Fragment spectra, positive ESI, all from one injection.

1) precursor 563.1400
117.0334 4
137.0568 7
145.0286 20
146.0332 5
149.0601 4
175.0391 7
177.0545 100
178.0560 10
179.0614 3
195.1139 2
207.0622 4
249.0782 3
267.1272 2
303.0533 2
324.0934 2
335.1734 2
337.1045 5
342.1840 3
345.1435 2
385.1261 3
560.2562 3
Main product ions: 337.1045 C20H17O5+, 177.0545 C10H9O3+, 175.0391 C10H7O3+, 149.0601 C9H9O2+, 145.0286 C9H5O2+, 117.0334 C8H5O+. Best ion formula, uncertain: C26H27O14+. Observed at 2.6 min.
Structure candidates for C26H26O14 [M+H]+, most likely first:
- COc1cc(C=CC(=O)OC(C(=O)O)C(O)C(OC(=O)C=Cc2ccc(O)c(OC)c2)C(O)C(=O)O)ccc1O: 0.26
- COc1cc(C=CC(=O)OC(C(=O)O)C(O)C(O)C(OC(=O)C=Cc2ccc(O)c(OC)c2)C(=O)O)ccc1O (in silico): 0.09
- not listed: 0.65

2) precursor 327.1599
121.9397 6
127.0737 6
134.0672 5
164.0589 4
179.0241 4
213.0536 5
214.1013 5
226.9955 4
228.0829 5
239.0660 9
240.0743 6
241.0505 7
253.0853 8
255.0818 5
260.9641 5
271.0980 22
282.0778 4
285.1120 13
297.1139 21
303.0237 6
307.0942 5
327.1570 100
Main product ions: 297.1139 C18H17O4+, 271.0980 C16H15O4+. Best ion formula, uncertain: C20H23O4+. Observed at 2.2 min.

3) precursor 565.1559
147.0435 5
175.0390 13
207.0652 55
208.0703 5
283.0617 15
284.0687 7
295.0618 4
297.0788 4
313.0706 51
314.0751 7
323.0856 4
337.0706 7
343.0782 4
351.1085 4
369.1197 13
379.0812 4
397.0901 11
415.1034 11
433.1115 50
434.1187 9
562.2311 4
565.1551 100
Fragments: 433.1115 C21H21O10+, 369.1197 C17H21O9+, 313.0706 C17H13O6+, 283.0617 C16H11O5+, 207.0652 C11H11O4+, 175.0390 C10H7O3+. Ion C26H29O14+, likely [M+H]+ of C26H28O14; structure open. Observed at 2.5 min.
Structure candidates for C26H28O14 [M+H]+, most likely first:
- O=c1cc(-c2ccc(O)cc2)oc2c(C3OC(CO)C(O)C(O)C3OC3OCC(O)C(O)C3O)c(O)cc(O)c12: 0.06
- O=c1cc(-c2ccc(O)cc2)oc2c(C3OC(CO)C(O)C(O)C3OC3OC(CO)C(O)C3O)c(O)cc(O)c12: 0.04
- not listed: 0.90

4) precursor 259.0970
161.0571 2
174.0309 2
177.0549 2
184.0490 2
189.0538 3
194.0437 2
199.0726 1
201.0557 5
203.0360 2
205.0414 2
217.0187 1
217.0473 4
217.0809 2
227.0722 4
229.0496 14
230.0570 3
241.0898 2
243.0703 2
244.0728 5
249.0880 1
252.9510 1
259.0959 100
[M+H]+ of C15H14O4; a weak lead is Xanthoxyletin, COc1c2c(cc3oc(=O)ccc13)OC(C)(C)C=C2 or something close to it. Observed at 2.6 min.
Structure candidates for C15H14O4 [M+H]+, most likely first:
- 4-methoxy-8,8-dimethylpyrano[2,3-f]chromen-2-one, COc1cc(=O)oc2c3c(ccc12)OC(C)(C)C=C3: 0.09
- Alloxanthoxyletin, COc1cc2oc(=O)ccc2c2c1C=CC(C)(C)O2: 0.08
- Xanthoxyletin, COc1c2c(cc3oc(=O)ccc13)OC(C)(C)C=C2: 0.07
- 5-Methoxyseselin, COc1cc2c(c3oc(=O)ccc13)C=CC(C)(C)O2: 0.04
- not listed: 0.72

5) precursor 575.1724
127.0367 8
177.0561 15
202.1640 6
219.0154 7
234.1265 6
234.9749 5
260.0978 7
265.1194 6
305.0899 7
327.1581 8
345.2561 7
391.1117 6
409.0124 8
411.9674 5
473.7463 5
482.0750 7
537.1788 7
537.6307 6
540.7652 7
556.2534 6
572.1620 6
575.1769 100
Best ion formula, uncertain: C26H32NaO13+. This ion alone may not settle the call. Observed at 2.3 min.

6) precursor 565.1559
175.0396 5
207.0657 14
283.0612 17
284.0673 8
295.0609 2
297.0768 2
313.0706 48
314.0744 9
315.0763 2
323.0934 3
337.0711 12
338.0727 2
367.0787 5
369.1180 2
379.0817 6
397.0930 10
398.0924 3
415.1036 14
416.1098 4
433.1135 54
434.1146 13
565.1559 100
Ion C26H29O14+, likely [M+H]+ of C26H28O14; structure open. Observed at 2.5 min.
Structure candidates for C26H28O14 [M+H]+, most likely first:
- O=c1cc(-c2ccc(O)cc2)oc2c(C3OC(CO)C(O)C(O)C3OC3OCC(O)C(O)C3O)c(O)cc(O)c12: 0.06
- O=c1cc(-c2ccc(O)cc2)oc2c(C3OC(CO)C(O)C(O)C3OC3OC(CO)C(O)C3O)c(O)cc(O)c12: 0.04
- not listed: 0.90

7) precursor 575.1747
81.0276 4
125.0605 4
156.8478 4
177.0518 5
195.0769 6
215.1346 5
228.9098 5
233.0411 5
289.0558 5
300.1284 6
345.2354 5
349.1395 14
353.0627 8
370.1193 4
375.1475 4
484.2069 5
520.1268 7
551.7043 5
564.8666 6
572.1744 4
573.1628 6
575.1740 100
Best ion formula, uncertain: C26H32NaO13+. This ion alone may not settle the call. Observed at 2.3 min.

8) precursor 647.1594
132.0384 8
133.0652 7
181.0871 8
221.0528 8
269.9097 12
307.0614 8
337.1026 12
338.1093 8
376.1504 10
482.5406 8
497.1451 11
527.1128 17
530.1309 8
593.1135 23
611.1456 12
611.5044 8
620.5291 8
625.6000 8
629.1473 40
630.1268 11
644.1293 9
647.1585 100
Best ion formula, uncertain: C28H32NaO16+. This scan alone may not settle the call. Observed at 2.2 min.

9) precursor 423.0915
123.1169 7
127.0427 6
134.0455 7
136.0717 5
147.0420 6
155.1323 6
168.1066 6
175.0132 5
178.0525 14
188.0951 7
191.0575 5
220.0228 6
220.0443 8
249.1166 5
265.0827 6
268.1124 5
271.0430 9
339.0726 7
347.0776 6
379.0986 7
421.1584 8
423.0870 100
Ion formula C17H20NaO11+; adduct and structure open. This scan alone may not settle the call. Observed at 2.5 min.

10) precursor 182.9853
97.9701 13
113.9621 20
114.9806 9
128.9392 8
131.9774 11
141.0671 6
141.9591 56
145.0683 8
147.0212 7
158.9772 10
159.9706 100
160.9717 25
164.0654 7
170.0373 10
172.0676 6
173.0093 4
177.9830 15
Likely inorganic or metal-containing ion. Observed at 2.3 min.

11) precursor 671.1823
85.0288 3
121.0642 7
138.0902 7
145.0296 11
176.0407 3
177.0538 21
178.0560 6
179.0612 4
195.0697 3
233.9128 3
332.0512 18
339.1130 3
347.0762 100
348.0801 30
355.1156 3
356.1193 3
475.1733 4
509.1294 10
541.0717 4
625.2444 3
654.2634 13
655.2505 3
Fragment formulas: 509.1294 C23H25O13+, 347.0762 C17H15O8+, 177.0538 C10H9O3+, 145.0296 C9H5O2+. [M+H]+ of C29H34O18; a weak lead is COc1cc(-c2oc3cc(OC4OC(CO)C(O)C(O)C4O)c(OC)c(O)c3c(=O)c2OC2OC(CO)C(O)C(O)C2O)ccc1O or something close to it. Class: Flavonoids. Observed at 2.5 min.

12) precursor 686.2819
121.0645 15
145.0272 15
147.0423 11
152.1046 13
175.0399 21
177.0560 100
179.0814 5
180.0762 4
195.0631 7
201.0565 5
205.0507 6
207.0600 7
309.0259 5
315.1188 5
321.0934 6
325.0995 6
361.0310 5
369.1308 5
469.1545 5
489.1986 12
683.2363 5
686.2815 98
Best ion formula, uncertain: C35H44NO13+. This scan alone may not settle the call. Observed at 2.5 min.

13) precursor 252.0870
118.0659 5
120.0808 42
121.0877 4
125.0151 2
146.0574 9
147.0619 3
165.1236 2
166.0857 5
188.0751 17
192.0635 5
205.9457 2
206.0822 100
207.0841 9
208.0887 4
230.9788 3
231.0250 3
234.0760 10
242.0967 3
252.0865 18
Fragments: 234.0760 C12H12NO4+, 206.0822 C11H12NO3+, 120.0808 C8H10N+. [M+H]+ of C12H13NO5, probably n-carboxyacetyl-d-phenylalanine, O=C(O)CC(=O)NC(Cc1ccccc1)C(=O)O. Class: Carboxylic acids and derivatives. Observed at 2.2 min.
Structure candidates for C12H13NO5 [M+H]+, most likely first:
- n-carboxyacetyl-d-phenylalanine, O=C(O)CC(=O)NC(Cc1ccccc1)C(=O)O: 0.73
- not listed: 0.27

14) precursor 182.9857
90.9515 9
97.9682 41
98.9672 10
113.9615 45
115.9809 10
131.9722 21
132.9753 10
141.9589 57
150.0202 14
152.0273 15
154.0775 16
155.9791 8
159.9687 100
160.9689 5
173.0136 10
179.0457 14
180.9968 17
Likely inorganic or metal-containing ion. Observed at 2.3 min.

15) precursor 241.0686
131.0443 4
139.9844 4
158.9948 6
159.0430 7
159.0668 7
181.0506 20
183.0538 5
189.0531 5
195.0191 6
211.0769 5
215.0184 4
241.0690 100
[M+Na]+ of C9H14O6; best candidate, uncertain: triacetin, CC(=O)OCC(COC(C)=O)OC(C)=O. Observed at 2.6 min.

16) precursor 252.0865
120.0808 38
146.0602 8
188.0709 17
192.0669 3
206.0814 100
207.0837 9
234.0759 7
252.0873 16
[M+H]+ of C12H13NO5, probably n-carboxyacetyl-d-phenylalanine, O=C(O)CC(=O)NC(Cc1ccccc1)C(=O)O. Class: Carboxylic acids and derivatives. Observed at 2.2 min.
Structure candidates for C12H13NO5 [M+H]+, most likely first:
- n-carboxyacetyl-d-phenylalanine, O=C(O)CC(=O)NC(Cc1ccccc1)C(=O)O: 0.74
- not listed: 0.26

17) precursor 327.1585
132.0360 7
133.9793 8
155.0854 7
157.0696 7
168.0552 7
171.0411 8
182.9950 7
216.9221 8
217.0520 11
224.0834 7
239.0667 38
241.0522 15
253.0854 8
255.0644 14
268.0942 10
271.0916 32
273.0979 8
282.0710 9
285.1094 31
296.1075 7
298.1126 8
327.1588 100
Main product ions: 255.0644 C15H11O4+, 253.0854 C16H13O3+, 155.0854 C12H11+. Best ion formula, uncertain: C20H23O4+. Observed at 2.1 min.

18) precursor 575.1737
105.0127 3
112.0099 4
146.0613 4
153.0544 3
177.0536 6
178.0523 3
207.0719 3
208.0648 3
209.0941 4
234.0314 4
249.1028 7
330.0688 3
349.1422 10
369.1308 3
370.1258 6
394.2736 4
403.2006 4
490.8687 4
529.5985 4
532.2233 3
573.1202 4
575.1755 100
Ion C26H32NaO13+, likely [M+Na]+ of C26H32O13; structure open. This ion alone may not settle the call. Observed at 2.3 min.

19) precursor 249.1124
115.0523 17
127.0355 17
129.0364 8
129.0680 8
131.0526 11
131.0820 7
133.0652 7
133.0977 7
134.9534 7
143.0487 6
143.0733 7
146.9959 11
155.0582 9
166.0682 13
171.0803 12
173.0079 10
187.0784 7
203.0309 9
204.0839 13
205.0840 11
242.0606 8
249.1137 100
Ion formula C14H17O4+; adduct and structure open. This scan alone may not settle the call. Observed at 2.4 min.

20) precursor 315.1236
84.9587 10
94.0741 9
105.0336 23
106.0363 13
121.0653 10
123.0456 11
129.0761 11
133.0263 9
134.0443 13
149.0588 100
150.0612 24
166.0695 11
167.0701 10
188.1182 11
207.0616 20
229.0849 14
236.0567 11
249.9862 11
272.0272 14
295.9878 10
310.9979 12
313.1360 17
Assigned ions: 149.0588 C9H9O2+, 105.0336 C7H5O+. Best ion formula, uncertain: C18H19O5+. Much of the strong signal is not assigned to this ion. Observed at 2.3 min.

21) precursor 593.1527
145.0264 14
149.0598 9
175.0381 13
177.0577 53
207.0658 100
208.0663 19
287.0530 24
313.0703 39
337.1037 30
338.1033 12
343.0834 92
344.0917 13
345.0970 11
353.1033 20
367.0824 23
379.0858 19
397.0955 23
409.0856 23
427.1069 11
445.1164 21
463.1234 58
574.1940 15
Fragment formulas: 463.1234 C22H23O11+, 367.0824 C20H15O7+, 343.0834 C18H15O7+, 313.0703 C17H13O6+, 287.0530 C15H11O6+, 207.0658 C11H11O4+. Best ion formula, uncertain: C27H29O15+. Observed at 2.5 min.

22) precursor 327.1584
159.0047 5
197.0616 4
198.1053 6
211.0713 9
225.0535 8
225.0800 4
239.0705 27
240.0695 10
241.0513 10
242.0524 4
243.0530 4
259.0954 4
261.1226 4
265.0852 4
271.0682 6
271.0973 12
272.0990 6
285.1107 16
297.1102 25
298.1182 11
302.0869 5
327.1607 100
Fragment formulas: 297.1102 C18H17O4+, 285.1107 C17H17O4+, 271.0973 C16H15O4+, 239.0705 C15H11O3+. Best ion formula, uncertain: C20H23O4+. Observed at 2.2 min.
Structure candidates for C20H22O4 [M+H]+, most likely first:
- Dentatin, C=CC(C)(C)c1c2c(c(OC)c3ccc(=O)oc13)C=CC(C)(C)O2: 0.31
- CC=CCc1c(C=Cc2ccc(O)c(OC)c2)cc(O)cc1OC: 0.06
- COc1cc(C=Cc2cc(O)c(CC=C(C)C)c(O)c2)ccc1O: 0.05
- not listed: 0.58

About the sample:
Organism or sample type: Citrus sinensis
Acquired on: maXis 4G
Preparation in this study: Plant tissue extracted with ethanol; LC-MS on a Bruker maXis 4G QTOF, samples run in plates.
Genotype: rootstock: Swingle
Strain: Hamlin
Health: Sick
Material: Budwood
Hlb disease rating: 3
Project: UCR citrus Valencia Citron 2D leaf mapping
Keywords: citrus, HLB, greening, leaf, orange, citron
